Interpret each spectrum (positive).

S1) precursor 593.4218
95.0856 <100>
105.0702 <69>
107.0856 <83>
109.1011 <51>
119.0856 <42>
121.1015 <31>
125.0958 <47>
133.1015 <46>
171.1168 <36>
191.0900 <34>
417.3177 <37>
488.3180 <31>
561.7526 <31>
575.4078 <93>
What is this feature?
Low-mass fragments fit 171.1168 C13H15+, 133.1015 C10H13+, 119.0856 C9H11+, 109.1011 C8H13+, 107.0856 C8H11+, 105.0702 C8H9+, 95.0856 C7H11+. RT 7.1 min.

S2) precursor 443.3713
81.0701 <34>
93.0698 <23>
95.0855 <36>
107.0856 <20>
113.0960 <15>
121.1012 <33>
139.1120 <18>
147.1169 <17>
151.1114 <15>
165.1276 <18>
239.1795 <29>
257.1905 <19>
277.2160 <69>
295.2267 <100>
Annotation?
Tentative formulas, best first: C26H51O5+, score 0.10. Low-mass fragments fit 165.1276 C11H17O+, 147.1169 C11H15+, 139.1120 C9H15O+, 113.0960 C7H13O+, 107.0856 C8H11+, 95.0855 C7H11+, 93.0698 C7H9+, 81.0701 C6H9+. RT 7.2 min.

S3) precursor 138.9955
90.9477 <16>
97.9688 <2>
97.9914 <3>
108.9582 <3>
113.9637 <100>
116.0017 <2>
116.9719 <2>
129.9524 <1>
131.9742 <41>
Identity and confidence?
Likely inorganic or metal-containing ion. (p = 0.80). RT 9.8 min.

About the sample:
Study organism: Homo sapiens
Mass spectrometer: Q Exactive
Preparation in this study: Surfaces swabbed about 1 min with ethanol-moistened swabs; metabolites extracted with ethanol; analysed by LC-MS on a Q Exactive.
Setting: house
Extract: ethanol
Material: surface swab
Data set: Homechem LCMS data
Accession: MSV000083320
